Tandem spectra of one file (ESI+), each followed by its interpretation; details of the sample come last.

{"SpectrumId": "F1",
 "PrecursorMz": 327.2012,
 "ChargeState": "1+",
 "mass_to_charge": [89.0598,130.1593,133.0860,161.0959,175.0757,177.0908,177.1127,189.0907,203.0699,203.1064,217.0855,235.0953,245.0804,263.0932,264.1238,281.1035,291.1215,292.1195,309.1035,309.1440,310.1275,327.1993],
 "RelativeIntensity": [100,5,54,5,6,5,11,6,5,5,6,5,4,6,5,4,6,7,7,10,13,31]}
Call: [M+H]+ of C14H30O8; a weak lead is heptaethylene glycol, OCCOCCOCCOCCOCCOCCOCCO or something close to it. tR 159 s.
Chance of each structure for C14H30O8 [M+H]+: heptaethylene glycol, OCCOCCOCCOCCOCCOCCOCCO (0.14) | other (0.86)

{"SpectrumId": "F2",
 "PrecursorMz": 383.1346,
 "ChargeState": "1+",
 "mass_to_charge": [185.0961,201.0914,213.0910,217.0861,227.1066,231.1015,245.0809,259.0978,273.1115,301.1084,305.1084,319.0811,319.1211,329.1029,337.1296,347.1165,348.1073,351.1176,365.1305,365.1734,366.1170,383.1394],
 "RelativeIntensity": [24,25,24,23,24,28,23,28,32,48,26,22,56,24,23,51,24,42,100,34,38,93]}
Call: Mass differences fit CH2O2 to 337.1296, 3 H2O to 329.1029. No confident formula. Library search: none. tR 160 s.

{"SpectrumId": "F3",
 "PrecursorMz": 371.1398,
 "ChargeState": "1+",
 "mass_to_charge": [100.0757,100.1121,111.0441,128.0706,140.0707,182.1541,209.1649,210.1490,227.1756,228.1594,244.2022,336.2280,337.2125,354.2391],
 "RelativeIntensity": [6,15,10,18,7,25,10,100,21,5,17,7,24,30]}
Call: Fragments with one fitting formula: 140.0707 C7H10NO2+, 128.0706 C6H10NO2+, 111.0441 C6H7O2+, 100.1121 C6H14N+, 100.0757 C5H10NO+. No confident formula. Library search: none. tR 160 s.

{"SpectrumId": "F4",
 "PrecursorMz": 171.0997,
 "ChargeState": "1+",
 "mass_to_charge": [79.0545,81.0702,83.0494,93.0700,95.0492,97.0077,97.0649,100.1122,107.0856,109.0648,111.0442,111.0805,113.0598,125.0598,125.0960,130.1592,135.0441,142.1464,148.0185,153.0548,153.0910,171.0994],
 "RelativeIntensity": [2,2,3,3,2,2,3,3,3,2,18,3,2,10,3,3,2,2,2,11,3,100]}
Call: Fragments with one fitting formula: 125.0960 C8H13O+, 125.0598 C7H9O2+, 111.0805 C7H11O+, 111.0442 C6H7O2+, 107.0856 C8H11+, 97.0649 C6H9O+, 95.0492 C6H7O+, 93.0700 C7H9+. No confident formula. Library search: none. tR 160 s.

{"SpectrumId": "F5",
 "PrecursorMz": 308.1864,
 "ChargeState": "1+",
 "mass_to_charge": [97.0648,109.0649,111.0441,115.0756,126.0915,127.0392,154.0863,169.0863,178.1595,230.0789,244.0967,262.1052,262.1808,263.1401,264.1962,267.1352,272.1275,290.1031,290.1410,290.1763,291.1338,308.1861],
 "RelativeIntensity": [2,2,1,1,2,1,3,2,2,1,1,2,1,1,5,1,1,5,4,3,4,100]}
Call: Mass differences fit H2O to 290.1763, CO2 to 264.1962, CH2O2 to 262.1808. Ion formula probably C17H26NO4+. A better scan would help confirm this. tR 161 s.

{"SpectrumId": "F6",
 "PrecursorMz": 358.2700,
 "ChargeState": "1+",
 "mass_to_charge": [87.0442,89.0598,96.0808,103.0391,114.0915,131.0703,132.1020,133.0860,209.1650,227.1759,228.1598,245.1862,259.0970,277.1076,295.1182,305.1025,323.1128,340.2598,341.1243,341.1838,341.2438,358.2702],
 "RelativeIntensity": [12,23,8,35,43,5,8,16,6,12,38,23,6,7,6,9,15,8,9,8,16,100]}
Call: Mass differences fit NH3 to 341.2438, H2O to 340.2598. Peaks explained: 228.1598 C12H22NO3+, 114.0915 C6H12NO+, 103.0391 C4H7O3+. Tentatively 6-[6-(6-aminohexanoylamino)hexanoylamino]hexanoic acid, NCCCCCC(=O)NCCCCCC(=O)NCCCCCC(=O)O (C18H35N3O4, [M+H]+). tR 161 s.
Chance of each structure for C18H35N3O4 [M+H]+: 6-[6-(6-aminohexanoylamino)hexanoylamino]hexanoic acid, NCCCCCC(=O)NCCCCCC(=O)NCCCCCC(=O)O (0.67) | other (0.33)

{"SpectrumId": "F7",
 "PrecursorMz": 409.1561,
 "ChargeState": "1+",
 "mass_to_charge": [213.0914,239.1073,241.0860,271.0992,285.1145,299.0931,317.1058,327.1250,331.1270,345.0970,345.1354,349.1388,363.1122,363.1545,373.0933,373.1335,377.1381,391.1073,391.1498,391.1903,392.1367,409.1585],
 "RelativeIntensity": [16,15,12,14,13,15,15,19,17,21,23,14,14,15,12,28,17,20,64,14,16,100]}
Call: Probably not a sample metabolite as such: calcium adduct ion, CaC14H31N3O6S+. tR 162 s.

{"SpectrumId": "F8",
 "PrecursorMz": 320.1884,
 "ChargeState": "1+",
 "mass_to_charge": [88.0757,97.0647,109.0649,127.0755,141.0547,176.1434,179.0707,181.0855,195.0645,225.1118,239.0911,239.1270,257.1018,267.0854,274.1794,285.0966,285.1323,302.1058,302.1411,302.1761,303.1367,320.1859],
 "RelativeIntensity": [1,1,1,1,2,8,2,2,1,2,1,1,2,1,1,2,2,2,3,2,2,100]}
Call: Fragments with one fitting formula: 127.0755 C7H11O2+, 109.0649 C7H9O+, 97.0647 C6H9O+, 88.0757 C4H10NO+. No confident formula. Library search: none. tR 163 s.

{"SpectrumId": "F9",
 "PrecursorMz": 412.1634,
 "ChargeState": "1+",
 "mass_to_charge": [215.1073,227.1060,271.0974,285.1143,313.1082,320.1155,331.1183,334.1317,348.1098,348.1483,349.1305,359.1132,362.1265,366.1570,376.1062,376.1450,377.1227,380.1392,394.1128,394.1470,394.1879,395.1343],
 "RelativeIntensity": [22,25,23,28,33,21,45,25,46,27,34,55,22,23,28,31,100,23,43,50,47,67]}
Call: Mass differences fit CH2O2 to 366.1570, CH2O2 + H2O to 348.1483. No confident formula. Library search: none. tR 164 s.

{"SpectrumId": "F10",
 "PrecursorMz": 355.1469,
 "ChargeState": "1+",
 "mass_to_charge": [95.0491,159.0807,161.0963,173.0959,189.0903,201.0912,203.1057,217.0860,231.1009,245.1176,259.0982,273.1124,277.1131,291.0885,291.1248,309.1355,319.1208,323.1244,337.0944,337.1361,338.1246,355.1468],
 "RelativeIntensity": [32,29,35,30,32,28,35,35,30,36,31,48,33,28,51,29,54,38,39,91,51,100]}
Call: Probably not a sample metabolite as such: calcium adduct ion, CaC13H31O6S+. tR 167 s.

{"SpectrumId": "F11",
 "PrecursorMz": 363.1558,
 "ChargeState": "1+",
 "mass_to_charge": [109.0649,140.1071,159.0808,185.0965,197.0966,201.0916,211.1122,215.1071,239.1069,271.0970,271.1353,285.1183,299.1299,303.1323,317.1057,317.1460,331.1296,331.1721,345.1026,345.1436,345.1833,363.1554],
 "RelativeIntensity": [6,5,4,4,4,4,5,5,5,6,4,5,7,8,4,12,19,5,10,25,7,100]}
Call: Mass differences fit CH4O to 331.1296. Assigned ions: 345.1436 C18H21N2O5+, 331.1296 C17H19N2O5+, 271.0970 C16H15O4+, 239.1069 C16H15O2+, 140.1071 C8H14NO+, 109.0649 C7H9O+. Ion formula probably C18H23N2O6+. tR 167 s.

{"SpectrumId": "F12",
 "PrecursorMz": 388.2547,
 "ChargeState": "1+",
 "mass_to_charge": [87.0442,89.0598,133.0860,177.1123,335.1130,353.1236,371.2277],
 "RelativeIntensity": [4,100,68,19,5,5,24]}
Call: Mass differences fit NH3 to 371.2277. Fragment formulas: 133.0860 C6H13O3+, 89.0598 C4H9O2+. [M+NH4]+ of C16H34O9, probably Octaethylene glycol, OCCOCCOCCOCCOCCOCCOCCOCCO. tR 168 s.
Chance of each structure for C16H34O9 [M+NH4]+: Octaethylene glycol, OCCOCCOCCOCCOCCOCCOCCOCCO (0.89) | other (0.11)

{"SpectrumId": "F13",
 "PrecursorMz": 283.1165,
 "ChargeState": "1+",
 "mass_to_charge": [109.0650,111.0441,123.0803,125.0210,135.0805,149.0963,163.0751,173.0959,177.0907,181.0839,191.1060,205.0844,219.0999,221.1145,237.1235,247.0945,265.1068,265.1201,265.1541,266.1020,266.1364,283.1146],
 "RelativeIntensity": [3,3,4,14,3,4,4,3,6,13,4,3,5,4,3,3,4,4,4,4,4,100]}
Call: Mass differences fit H2O to 265.1068, 2 H2O to 247.0945, CH2O2 + H2O to 219.0999. Ion formula probably C12H20NaO6+. A better scan would help confirm this. tR 168 s.

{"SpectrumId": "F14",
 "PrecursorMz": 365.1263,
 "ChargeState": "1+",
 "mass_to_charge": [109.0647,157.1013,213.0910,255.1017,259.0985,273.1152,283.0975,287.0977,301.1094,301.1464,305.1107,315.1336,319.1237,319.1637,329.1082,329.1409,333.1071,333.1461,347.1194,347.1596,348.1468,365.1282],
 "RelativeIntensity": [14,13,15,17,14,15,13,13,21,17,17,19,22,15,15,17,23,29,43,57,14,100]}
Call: Mass differences fit CH2O2 + H2O to 301.1094. Fragments with one fitting formula: 157.1013 C12H13+, 109.0647 C7H9O+. No confident formula. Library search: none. tR 170 s.

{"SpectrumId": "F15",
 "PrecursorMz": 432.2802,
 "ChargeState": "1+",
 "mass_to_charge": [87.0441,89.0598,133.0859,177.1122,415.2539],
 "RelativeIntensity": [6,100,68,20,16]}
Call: Mass differences fit NH3 to 415.2539. [M+NH4]+ of C18H38O10, probably Nonaethylene glycol, OCCOCCOCCOCCOCCOCCOCCOCCOCCO. Likely class: Organooxygen compounds. tR 175 s.
Chance of each structure for C18H38O10 [M+NH4]+: Nonaethylene glycol, OCCOCCOCCOCCOCCOCCOCCOCCOCCO (0.88) | other (0.12)

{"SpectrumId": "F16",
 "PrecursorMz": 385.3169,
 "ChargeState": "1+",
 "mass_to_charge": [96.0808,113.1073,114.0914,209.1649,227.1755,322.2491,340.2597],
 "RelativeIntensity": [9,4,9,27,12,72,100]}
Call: Mass differences fit C2H7N to 340.2597. Candidate ion formulas, none certain: C20H41N4O3+, score 0.74. If right, neutral C20H40N4O3, [M+H]+. Assuming C20H41N4O3+: assigned ions: 340.2597 C18H34N3O3+, 322.2491 C18H32N3O2+, 227.1755 C12H23N2O2+, 209.1649 C12H21N2O+, 114.0914 C6H12NO+, 96.0808 C6H10N+. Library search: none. tR 176 s.

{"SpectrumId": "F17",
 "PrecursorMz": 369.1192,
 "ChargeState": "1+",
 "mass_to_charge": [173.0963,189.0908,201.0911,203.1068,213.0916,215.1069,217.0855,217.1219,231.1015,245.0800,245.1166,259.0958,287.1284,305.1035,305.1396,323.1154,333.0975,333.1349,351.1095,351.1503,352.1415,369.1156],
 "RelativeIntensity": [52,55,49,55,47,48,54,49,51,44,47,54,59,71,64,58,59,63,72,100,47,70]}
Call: Mass differences fit H2O to 351.1095, 2 H2O to 333.0975, CH2O2 + H2O to 305.1035. Fragment formulas: 333.0975 C17H17O7+, 189.0908 C12H13O2+. Ion formula probably C17H21O9+. tR 178 s.

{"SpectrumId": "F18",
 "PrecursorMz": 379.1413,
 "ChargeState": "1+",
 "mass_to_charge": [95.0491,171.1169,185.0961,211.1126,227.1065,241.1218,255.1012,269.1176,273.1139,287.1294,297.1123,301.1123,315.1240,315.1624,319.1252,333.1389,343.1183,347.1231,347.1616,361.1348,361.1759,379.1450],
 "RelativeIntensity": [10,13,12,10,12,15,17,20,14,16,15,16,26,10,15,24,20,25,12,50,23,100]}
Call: Fragments with one fitting formula: 171.1169 C13H15+, 95.0491 C6H7O+. No confident formula. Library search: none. tR 180 s.

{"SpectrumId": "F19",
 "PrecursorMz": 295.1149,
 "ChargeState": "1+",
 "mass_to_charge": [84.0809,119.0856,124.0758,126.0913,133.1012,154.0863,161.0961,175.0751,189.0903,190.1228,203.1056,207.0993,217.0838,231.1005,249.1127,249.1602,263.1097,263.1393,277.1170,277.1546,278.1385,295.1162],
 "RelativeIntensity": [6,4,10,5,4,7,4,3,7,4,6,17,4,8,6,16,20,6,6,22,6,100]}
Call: Fragments with one fitting formula: 154.0863 C8H12NO2+, 133.1012 C10H13+, 126.0913 C7H12NO+, 124.0758 C7H10NO+, 119.0856 C9H11+, 84.0809 C5H10N+. Commonly read as 84.0809 (lysine or pipecolate immonium), though other structures fit. No confident formula. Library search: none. tR 181 s.

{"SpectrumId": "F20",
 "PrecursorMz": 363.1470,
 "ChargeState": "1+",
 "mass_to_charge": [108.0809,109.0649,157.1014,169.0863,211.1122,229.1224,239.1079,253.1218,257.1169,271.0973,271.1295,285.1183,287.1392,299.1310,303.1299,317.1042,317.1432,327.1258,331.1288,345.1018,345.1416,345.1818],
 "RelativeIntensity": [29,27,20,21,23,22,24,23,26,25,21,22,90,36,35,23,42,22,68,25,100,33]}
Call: Probably not a sample metabolite as such: calcium adduct ion, CaC16H25N3O4+. tR 181 s.

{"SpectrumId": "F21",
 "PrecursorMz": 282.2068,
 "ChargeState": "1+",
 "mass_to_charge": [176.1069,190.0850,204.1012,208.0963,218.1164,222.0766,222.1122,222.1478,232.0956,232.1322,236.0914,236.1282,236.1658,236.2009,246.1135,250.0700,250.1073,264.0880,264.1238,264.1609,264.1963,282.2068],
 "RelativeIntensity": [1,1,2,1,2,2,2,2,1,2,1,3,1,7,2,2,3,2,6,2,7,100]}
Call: Mass differences fit H2O to 264.1963, CH2O2 to 236.2009, C2H6O to 236.1658. Peaks explained: 264.1963 C16H26NO2+, 236.2009 C15H26NO+. Ion formula probably C16H28NO3+. tR 183 s.

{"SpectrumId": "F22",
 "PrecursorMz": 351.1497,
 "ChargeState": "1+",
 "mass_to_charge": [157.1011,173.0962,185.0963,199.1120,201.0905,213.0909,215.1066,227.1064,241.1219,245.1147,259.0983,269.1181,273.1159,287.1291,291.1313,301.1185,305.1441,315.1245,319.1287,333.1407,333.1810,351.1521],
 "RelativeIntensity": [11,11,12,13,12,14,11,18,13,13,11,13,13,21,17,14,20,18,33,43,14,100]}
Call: Probably not a sample metabolite as such: calcium adduct ion, CaC12H29N3O4S+. tR 183 s.

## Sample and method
Source given for the study: environmental samples
Acquired on: Q Exactive
Preparation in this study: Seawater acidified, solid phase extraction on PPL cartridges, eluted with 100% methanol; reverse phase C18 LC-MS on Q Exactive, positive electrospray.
Extract: solid phase extraction (PPL), methanol
Method: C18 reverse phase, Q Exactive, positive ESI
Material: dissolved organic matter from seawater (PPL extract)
Project: Lab ETNP 2017 and 2018
MassIVE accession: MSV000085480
